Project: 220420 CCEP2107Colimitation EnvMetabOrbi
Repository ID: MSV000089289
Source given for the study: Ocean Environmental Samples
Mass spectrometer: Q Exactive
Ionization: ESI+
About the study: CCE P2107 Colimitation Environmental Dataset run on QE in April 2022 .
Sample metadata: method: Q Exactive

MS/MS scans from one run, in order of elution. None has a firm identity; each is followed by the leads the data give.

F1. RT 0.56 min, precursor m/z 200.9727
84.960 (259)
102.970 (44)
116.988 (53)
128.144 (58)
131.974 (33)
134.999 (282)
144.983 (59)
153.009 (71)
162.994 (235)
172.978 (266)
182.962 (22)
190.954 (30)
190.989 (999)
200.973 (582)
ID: Probably not a sample metabolite as such: calcium adduct ion, CaC8H3NO3+.

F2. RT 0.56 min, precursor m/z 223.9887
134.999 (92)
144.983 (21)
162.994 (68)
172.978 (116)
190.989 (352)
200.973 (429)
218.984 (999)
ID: Reads as metal adduct ion.

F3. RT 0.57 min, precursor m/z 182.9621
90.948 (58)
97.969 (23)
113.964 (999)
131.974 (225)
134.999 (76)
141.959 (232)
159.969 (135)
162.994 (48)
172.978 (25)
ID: Reads as inorganic or metal-containing ion.

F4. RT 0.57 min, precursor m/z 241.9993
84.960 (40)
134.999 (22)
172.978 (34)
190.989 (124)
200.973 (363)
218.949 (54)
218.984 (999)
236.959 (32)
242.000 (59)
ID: Reads as inorganic or metal-containing ion.

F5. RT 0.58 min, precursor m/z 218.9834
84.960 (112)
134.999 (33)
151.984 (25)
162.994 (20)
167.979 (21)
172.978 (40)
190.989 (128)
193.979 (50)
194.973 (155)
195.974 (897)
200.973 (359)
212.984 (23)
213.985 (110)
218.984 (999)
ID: Reads as inorganic or metal-containing ion.

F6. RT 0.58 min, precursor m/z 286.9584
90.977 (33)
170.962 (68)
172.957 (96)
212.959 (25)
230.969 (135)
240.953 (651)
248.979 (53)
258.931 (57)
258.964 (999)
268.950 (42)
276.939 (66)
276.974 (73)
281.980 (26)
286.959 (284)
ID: Reads as inorganic or metal-containing ion.

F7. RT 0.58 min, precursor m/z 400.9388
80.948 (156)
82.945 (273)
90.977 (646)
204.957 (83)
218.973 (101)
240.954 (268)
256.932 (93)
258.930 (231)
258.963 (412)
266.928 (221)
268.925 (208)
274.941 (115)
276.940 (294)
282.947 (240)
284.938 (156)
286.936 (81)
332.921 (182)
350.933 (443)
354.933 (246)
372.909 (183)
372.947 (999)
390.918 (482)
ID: Reads as inorganic or metal-containing ion.

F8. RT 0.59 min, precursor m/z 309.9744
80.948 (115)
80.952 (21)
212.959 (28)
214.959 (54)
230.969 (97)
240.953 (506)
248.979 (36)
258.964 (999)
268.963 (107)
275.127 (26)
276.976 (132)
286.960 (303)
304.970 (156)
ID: Reads as inorganic or metal-containing ion.

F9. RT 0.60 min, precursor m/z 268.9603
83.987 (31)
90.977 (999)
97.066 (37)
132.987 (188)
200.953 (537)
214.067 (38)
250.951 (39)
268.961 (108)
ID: Reads as inorganic or metal-containing ion.

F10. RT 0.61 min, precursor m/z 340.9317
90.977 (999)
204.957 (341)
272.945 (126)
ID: Reads as inorganic or metal-containing ion.

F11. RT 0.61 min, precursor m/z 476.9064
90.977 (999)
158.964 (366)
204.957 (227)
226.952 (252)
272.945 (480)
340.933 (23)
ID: Reads as inorganic or metal-containing ion.

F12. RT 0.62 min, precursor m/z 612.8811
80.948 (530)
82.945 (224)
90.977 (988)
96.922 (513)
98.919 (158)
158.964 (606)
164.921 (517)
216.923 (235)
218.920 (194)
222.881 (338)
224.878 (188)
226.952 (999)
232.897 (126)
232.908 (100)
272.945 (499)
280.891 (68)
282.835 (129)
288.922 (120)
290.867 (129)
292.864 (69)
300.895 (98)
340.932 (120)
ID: Reads as inorganic or metal-containing ion.

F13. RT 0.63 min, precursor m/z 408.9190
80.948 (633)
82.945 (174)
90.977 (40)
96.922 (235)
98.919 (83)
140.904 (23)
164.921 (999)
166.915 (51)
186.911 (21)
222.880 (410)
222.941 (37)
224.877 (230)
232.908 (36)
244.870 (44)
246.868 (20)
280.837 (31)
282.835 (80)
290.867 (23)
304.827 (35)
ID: Reads as inorganic or metal-containing ion.

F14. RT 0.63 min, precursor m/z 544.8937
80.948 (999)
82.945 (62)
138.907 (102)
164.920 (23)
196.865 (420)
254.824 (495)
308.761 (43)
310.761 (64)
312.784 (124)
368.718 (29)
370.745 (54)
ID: Reads as inorganic or metal-containing ion.

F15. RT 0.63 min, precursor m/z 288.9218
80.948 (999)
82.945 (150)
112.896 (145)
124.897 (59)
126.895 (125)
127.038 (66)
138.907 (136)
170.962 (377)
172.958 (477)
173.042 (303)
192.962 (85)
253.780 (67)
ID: Reads as inorganic or metal-containing ion. A better scan would help confirm this.

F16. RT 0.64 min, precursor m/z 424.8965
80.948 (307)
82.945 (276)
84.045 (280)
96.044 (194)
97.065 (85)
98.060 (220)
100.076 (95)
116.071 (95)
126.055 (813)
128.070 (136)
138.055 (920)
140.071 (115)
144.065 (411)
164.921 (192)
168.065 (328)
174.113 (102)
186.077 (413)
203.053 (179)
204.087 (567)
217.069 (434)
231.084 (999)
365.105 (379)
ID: Reads as inorganic or metal-containing ion. A better scan would help confirm this.

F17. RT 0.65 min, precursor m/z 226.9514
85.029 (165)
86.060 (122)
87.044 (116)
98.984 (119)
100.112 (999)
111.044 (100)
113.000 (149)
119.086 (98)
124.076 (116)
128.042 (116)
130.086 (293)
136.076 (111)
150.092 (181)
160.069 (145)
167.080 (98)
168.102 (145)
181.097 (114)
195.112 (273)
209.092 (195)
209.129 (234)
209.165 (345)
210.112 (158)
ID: Reads as inorganic or metal-containing ion. A better scan would help confirm this.

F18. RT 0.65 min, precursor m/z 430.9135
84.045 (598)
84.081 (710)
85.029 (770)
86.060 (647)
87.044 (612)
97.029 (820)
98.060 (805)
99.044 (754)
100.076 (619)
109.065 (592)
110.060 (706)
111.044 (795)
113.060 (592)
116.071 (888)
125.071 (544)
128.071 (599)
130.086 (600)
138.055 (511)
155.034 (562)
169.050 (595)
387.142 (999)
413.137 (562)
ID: Reads as inorganic or metal-containing ion. A better scan would help confirm this.

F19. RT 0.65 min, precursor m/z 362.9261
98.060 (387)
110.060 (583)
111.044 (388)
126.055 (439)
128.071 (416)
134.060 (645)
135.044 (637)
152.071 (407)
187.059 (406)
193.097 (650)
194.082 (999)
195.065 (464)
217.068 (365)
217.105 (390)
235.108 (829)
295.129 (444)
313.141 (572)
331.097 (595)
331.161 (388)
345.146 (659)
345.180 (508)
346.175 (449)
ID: Reads as inorganic or metal-containing ion. A better scan would help confirm this.

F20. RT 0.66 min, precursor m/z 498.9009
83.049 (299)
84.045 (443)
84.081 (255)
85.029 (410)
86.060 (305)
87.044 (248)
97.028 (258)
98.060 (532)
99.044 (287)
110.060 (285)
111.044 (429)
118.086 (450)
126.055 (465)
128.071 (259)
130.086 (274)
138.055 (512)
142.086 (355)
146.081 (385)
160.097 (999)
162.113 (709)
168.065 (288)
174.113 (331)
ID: Reads as inorganic or metal-containing ion. A better scan would help confirm this.

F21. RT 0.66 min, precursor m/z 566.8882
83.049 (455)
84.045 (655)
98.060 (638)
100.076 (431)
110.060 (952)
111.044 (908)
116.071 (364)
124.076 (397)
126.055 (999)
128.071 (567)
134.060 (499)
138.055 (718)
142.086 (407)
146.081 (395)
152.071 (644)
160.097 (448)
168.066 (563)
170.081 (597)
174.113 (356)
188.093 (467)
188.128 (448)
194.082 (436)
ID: Reads as inorganic or metal-containing ion. A better scan would help confirm this.

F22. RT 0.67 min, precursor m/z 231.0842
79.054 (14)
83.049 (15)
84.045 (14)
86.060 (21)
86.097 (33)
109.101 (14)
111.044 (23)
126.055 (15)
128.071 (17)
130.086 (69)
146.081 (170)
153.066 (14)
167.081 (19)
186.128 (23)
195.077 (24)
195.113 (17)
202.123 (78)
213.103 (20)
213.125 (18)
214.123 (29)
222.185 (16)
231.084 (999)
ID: Fragments with one fitting formula: 153.066 C7H9N2O2+, 128.071 C6H10NO2+, 126.055 C6H8NO2+, 86.060 C4H8NO+, 84.045 C4H6NO+, 79.054 C6H7+.
